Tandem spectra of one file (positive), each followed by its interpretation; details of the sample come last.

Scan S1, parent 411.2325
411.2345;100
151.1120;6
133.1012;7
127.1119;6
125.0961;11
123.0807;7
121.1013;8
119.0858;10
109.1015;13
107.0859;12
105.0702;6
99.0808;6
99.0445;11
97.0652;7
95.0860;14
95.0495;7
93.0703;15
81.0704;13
Tentative formulas, best first: C29H31O2+ (score 0.52, explains 100%). Assuming C29H31O2+: fragments: 151.1120 C10H15O+, 127.1119 C8H15O+, 119.0858 C9H11+, 109.1015 C8H13+, 107.0859 C8H11+, 105.0702 C8H9+, 99.0808 C6H11O+, 99.0445 C5H7O2+, 97.0652 C6H9O+, 95.0860 C7H11+, 95.0495 C6H7O+, 93.0703 C7H9+, 81.0704 C6H9+. RT = 306 s

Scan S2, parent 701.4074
227.1266;73
189.1131;60 C9H17O4+
149.0961;54
145.1012;41 C11H13+
135.0805;41
133.1012;54
125.0962;96
123.0805;55
121.1014;57
119.0858;49 C9H11+
111.0808;41 C7H11O+
109.1015;76 C8H13+
107.0858;100 C8H11+
97.1016;59 C7H13+
95.0860;84 C7H11+
93.0703;64 C7H9+
83.0861;42 C6H11+
81.0705;62 C6H9+
C36H61O13+; most likely C36H60O13 as [M+H]+. No structure assigned. RT = 306 s

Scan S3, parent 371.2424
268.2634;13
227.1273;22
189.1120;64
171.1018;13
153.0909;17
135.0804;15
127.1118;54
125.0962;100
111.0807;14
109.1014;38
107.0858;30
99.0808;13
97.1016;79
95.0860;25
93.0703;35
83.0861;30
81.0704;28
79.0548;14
Tentative formulas, best first: C20H35O6+ (score 0.86, explains 97%). The first would be C20H34O6 as [M+H]+. Assuming C20H35O6+: fragment formulas: 227.1273 C12H19O4+, 189.1120 C9H17O4+, 171.1018 C9H15O3+, 153.0909 C9H13O2+, 127.1118 C8H15O+, 111.0807 C7H11O+, 109.1014 C8H13+, 107.0858 C8H11+, 99.0808 C6H11O+, 97.1016 C7H13+, 95.0860 C7H11+, 93.0703 C7H9+, 83.0861 C6H11+, 81.0704 C6H9+, 79.0548 C6H7+. RT = 306 s

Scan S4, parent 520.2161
337.1277;5 C17H21O7+ loss of C9H13NO3
193.0858;13 C11H13O3+
163.0752;11 C10H11O2+
150.0630;11
149.0597;100 C9H9O2+
107.0858;4 C8H11+
105.0338;16 C7H5O+
99.0444;6 C5H7O2+
C26H34NO10+; most likely C26H30O10 as [M+NH4]+. No structure assigned. Likely class: Benzene and substituted derivatives. This scan alone may not settle the call. RT = 307 s.
Possible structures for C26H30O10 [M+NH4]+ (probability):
  O=C(CCC(=O)OCCOCCOC(=O)c1ccccc1)OCCOCCOC(=O)c1ccccc1 (in silico), p=0.19
  none of these, p=0.81

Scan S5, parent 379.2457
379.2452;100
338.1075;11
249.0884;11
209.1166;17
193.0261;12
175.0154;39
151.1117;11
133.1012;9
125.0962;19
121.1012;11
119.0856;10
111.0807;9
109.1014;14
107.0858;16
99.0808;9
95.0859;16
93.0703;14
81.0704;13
By mass alone: 119.0856 C9H11+, 111.0807 C7H11O+, 109.1014 C8H13+, 107.0858 C8H11+, 99.0808 C6H11O+, 95.0859 C7H11+, 93.0703 C7H9+, 81.0704 C6H9+. RT = 308 s

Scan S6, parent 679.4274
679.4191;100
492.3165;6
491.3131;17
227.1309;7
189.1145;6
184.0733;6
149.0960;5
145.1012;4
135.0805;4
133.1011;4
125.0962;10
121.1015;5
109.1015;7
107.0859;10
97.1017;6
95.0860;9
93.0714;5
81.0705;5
By mass alone: 145.1012 C11H13+, 109.1015 C8H13+, 107.0859 C8H11+, 97.1017 C7H13+, 95.0860 C7H11+, 81.0705 C6H9+. RT = 308 s

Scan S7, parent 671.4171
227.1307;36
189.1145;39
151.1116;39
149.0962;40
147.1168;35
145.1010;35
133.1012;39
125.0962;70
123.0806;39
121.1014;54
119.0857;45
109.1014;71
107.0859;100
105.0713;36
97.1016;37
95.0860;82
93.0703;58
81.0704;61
By mass alone: 147.1168 C11H15+, 145.1010 C11H13+, 119.0857 C9H11+, 109.1014 C8H13+, 107.0859 C8H11+, 97.1016 C7H13+, 95.0860 C7H11+, 93.0703 C7H9+, 81.0704 C6H9+. RT = 309 s

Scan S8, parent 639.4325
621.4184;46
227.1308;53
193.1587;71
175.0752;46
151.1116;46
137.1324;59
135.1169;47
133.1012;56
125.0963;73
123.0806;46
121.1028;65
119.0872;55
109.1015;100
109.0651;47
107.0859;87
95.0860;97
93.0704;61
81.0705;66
By mass alone: 137.1324 C10H17+, 135.1169 C10H15+, 109.1015 C8H13+, 109.0651 C7H9O+, 107.0859 C8H11+, 95.0860 C7H11+, 93.0704 C7H9+, 81.0705 C6H9+. RT = 309 s

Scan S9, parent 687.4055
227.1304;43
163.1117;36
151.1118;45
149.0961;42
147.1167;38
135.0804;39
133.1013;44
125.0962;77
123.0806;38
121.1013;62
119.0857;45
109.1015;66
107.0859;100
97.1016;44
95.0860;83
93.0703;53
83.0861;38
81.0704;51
By mass alone: 151.1118 C10H15O+, 147.1167 C11H15+, 119.0857 C9H11+, 109.1015 C8H13+, 107.0859 C8H11+, 97.1016 C7H13+, 95.0860 C7H11+, 93.0703 C7H9+, 83.0861 C6H11+, 81.0704 C6H9+. Tentative formulas, best first: C34H59N2O12+ (score 0.16, explains 100%). RT = 310 s

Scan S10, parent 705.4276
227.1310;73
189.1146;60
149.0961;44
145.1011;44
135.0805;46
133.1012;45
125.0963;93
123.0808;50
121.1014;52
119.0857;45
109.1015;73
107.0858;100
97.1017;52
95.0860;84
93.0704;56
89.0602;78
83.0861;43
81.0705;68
By mass alone: 145.1011 C11H13+, 119.0857 C9H11+, 109.1015 C8H13+, 107.0858 C8H11+, 97.1017 C7H13+, 95.0860 C7H11+, 93.0704 C7H9+, 89.0602 C4H9O2+, 83.0861 C6H11+, 81.0705 C6H9+. Often a marker: 89.0602 (polyethylene glycol unit); isomers are possible. RT = 310 s

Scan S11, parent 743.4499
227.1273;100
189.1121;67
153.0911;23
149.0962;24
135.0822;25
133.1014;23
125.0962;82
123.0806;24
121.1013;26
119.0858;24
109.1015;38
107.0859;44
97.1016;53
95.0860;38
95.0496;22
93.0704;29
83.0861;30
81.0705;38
By mass alone: 119.0858 C9H11+, 109.1015 C8H13+, 107.0859 C8H11+, 97.1016 C7H13+, 95.0860 C7H11+, 95.0496 C6H7O+, 93.0704 C7H9+, 83.0861 C6H11+, 81.0705 C6H9+. Tentative formulas, best first: C46H63O8+ (score 0.41, explains 96%). RT = 311 s

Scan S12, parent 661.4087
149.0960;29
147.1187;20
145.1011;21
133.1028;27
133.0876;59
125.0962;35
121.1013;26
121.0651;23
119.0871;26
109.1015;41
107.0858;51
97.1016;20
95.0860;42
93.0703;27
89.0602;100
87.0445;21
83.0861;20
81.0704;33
By mass alone: 145.1011 C11H13+, 121.0651 C8H9O+, 109.1015 C8H13+, 107.0858 C8H11+, 97.1016 C7H13+, 95.0860 C7H11+, 93.0703 C7H9+, 89.0602 C4H9O2+, 87.0445 C4H7O2+, 83.0861 C6H11+, 81.0704 C6H9+. Often a marker: 89.0602 (polyethylene glycol unit); isomers are possible. RT = 311 s

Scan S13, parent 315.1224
150.0629;12
149.0596;100 C9H9O2+ loss of C9H10O3
105.0338;19 C7H5O+
Likely Diethylene glycol dibenzoate, O=C(OCCOCCOC(=O)c1ccccc1)c1ccccc1 or a close isomer (C18H18O5, [M+H]+). RT = 312 s.
Possible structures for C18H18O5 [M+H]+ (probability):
  Diethylene glycol dibenzoate, O=C(OCCOCCOC(=O)c1ccccc1)c1ccccc1, p=0.42
  none of these, p=0.58

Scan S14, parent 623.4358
623.4360;100 C32H63O11+ precursor
605.4222;26
435.3256;34
215.1430;27 C15H19O+
137.1324;37 C10H17+
133.1022;24
133.0870;35
125.0961;26
121.1013;26
121.0649;28 C8H9O+
119.0857;27 C9H11+
109.1015;41 C8H13+
107.0858;41 C8H11+
105.0702;25 C8H9+
95.0860;45 C7H11+
93.0703;29 C7H9+
89.0602;61 C4H9O2+
81.0704;28 C6H9+
Ion formula probably C32H63O11+. Another ion of the same compound would help confirm this. RT = 314 s

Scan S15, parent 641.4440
624.4346;37
623.4312;70
605.4199;28
435.3264;42
241.1586;32 C17H21O+
229.1587;31 C16H21O+
155.1429;36 C10H19O+
137.1325;100 C10H17+
125.0962;27
121.1014;29
121.0650;24 C8H9O+
119.0857;28 C9H11+
109.1015;46 C8H13+
107.0859;48 C8H11+
105.0702;23 C8H9+
95.0860;77 C7H11+
93.0703;27 C7H9+
81.0705;44 C6H9+
[M+H]+ of C32H64O12; a weak lead is CCCCCCCCCCCC(=O)OCCOCCOCCOCCOCCOCCOCCOCCOCCOCCO or something close to it. This scan alone may not settle the call. RT = 315 s.
Possible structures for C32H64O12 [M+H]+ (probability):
  CCCCCCCCCCCC(=O)OCCOCCOCCOCCOCCOCCOCCOCCOCCOCCO, p=0.51
  none of these, p=0.49

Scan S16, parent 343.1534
164.0786;13
163.0752;100 C10H11O2+ loss of C10H12O3
106.0371;7
105.0338;76 C7H5O+
[M+H]+ of C20H22O5; best candidate, uncertain: Di(propylene glycol) dibenzoate, CC(COCC(C)OC(=O)c1ccccc1)OC(=O)c1ccccc1. Likely class: Benzene and substituted derivatives. RT = 317 s.
Possible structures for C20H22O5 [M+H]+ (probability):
  Di(propylene glycol) dibenzoate, CC(COCC(C)OC(=O)c1ccccc1)OC(=O)c1ccccc1, p=0.61
  2-(2-benzoyloxypropoxy)propyl benzoate, CC(COC(=O)c1ccccc1)OCC(C)OC(=O)c1ccccc1, p=0.11
  3-(3-benzoyloxypropoxy)propyl benzoate, O=C(OCCCOCCCOC(=O)c1ccccc1)c1ccccc1, p=0.10
  2-(1-benzoyloxypropan-2-yloxy)propyl benzoate, CC(COC(=O)c1ccccc1)OC(C)COC(=O)c1ccccc1, p=0.09
  none of these, p=0.09

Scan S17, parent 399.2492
399.2497;13 C18H40O7P+ precursor
299.1614;41 C12H28O6P+ from *OP(=O)(OCCOCCCC)OCCOCCCC
296.2943;21
199.0728;100 C6H16O5P+
187.0235;26
169.0130;14
143.0121;16
141.0182;17 C6H5O4+
125.0962;18
109.1014;25 C8H13+
107.0857;12 C8H11+
101.0964;41 C6H13O+ from *CCOCCCC
98.9845;15 H4O4P+
97.1016;15 C7H13+
95.0859;19 C7H11+
93.0703;11 C7H9+
83.0861;37 C6H11+
81.0704;19 C6H9+
Likely Tri(butoxyethyl)phosphate, CCCCOCCOP(=O)(OCCOCCCC)OCCOCCCC (C18H39O7P, [M+H]+). Likely class: Organic phosphoric acids and derivatives. RT = 321 s.
Possible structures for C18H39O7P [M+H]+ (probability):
  Tri(butoxyethyl)phosphate, CCCCOCCOP(=O)(OCCOCCCC)OCCOCCCC, p=0.84
  none of these, p=0.16

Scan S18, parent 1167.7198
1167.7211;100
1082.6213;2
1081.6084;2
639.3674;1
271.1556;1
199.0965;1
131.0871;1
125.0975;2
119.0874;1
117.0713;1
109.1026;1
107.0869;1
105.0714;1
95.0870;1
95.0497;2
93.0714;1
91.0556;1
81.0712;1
By mass alone: 95.0497 C6H7O+. RT = 321 s

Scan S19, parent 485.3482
447.3470;8
166.1669;15
165.1637;100 C12H21+
141.1272;12 C9H17O+
133.0860;11
127.0390;18 C6H7O3+
123.1169;35 C9H15+
121.0649;12 C8H9O+
113.1327;12 C8H17+
109.1015;71 C8H13+
107.0858;9 C8H11+
99.0808;24 C6H11O+
95.0860;61 C7H11+
93.0703;10 C7H9+
89.0602;18
85.1017;38 C6H13+
83.0860;8 C6H11+
81.0704;21 C6H9+
Ion formula probably C27H49O7+. This scan alone may not settle the call. RT = 322 s.
Possible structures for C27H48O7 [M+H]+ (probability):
  CCCCCCCCCc1ccc(OCCOCCOCCOCCOCCOCCO)cc1, p=0.08
  CCCCCCC(C)(C)c1ccc(OCCOCCOCCOCCOCCOCCO)cc1, p=0.07
  none of these, p=0.85

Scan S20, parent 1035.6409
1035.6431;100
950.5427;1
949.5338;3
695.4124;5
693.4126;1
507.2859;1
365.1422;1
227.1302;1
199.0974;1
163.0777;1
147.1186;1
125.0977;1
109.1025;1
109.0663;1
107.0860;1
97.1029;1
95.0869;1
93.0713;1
By mass alone: 107.0860 C8H11+. RT = 322 s

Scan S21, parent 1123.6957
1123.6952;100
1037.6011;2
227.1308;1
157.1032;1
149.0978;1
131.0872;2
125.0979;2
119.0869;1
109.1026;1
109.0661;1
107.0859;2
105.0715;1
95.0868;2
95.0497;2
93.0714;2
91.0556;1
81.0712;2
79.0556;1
By mass alone: 107.0859 C8H11+, 95.0497 C6H7O+. RT = 322 s

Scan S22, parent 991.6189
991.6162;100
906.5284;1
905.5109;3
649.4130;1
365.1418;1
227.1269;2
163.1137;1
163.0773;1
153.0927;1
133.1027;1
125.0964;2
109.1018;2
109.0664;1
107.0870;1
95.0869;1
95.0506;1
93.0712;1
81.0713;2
Ion formula probably C49H92NaO18+. Another ion of the same compound would help confirm this. RT = 322 s

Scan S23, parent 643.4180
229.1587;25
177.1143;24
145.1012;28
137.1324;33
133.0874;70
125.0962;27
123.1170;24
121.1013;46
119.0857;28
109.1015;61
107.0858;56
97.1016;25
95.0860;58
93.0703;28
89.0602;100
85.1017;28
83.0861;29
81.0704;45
By mass alone: 145.1012 C11H13+, 137.1324 C10H17+, 123.1170 C9H15+, 119.0857 C9H11+, 109.1015 C8H13+, 107.0858 C8H11+, 97.1016 C7H13+, 95.0860 C7H11+, 93.0703 C7H9+, 89.0602 C4H9O2+, 85.1017 C6H13+, 83.0861 C6H11+, 81.0704 C6H9+. Often a marker: 89.0602 (polyethylene glycol unit); isomers are possible. RT = 322 s

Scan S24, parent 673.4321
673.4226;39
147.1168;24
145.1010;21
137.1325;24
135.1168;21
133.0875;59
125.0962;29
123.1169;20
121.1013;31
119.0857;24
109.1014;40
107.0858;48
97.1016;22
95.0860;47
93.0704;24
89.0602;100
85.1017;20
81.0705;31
By mass alone: 147.1168 C11H15+, 145.1010 C11H13+, 137.1325 C10H17+, 135.1168 C10H15+, 123.1169 C9H15+, 119.0857 C9H11+, 109.1014 C8H13+, 107.0858 C8H11+, 97.1016 C7H13+, 95.0860 C7H11+, 93.0704 C7H9+, 89.0602 C4H9O2+, 85.1017 C6H13+, 81.0705 C6H9+. Often a marker: 89.0602 (polyethylene glycol unit); isomers are possible. RT = 323 s

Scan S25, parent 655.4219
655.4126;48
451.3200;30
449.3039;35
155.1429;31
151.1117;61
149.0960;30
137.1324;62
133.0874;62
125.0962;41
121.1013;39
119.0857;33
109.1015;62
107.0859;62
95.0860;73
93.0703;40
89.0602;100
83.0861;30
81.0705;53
Tentative formulas, best first: C39H59O8+ (score 0.55, explains 94%). The first would be C39H58O8 as [M+H]+. Assuming C39H59O8+: assigned ions: 451.3200 C30H43O3+, 449.3039 C30H41O3+, 155.1429 C10H19O+, 151.1117 C10H15O+, 137.1324 C10H17+, 119.0857 C9H11+, 109.1015 C8H13+, 107.0859 C8H11+, 95.0860 C7H11+, 93.0703 C7H9+, 83.0861 C6H11+, 81.0705 C6H9+. RT = 323 s

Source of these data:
Listed for the study as a whole: Homo sapiens, environmental samples
MS platform: Orbitrap (Q-Exactive)
Study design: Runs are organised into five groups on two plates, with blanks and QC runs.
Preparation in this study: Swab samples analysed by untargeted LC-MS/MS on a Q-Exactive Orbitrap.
This injection: material: swab
